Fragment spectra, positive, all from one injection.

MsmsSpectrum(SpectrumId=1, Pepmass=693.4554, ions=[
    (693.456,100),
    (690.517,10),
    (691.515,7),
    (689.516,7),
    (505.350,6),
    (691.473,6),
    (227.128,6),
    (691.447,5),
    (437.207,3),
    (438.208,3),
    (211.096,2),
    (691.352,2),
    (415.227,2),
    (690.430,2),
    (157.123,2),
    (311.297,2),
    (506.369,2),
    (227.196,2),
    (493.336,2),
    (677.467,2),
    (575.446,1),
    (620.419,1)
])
Composition C37H66NaO10+; not identified further. This scan alone may not settle the call. Retention time: 481 s.

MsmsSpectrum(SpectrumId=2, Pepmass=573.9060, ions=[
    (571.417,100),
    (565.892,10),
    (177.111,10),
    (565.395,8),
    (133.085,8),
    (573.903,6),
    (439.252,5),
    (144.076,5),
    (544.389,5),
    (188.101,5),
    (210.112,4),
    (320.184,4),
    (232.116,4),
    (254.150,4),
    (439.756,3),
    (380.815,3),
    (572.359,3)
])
Fragments with one fitting formula: 144.076 C5H10N3O2+, 133.085 C6H13O3+. Retention time: 483 s.

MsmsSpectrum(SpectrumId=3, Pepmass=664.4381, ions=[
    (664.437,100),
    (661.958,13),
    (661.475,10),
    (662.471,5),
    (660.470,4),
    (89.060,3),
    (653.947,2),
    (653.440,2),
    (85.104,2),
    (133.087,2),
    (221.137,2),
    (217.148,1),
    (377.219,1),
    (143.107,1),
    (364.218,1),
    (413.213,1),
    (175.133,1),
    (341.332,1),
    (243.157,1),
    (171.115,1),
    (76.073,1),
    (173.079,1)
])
Fragments with one fitting formula: 143.107 C8H15O2+, 89.060 C4H9O2+. Possible markers: 89.060 (polyethylene glycol unit). Retention time: 479 s.
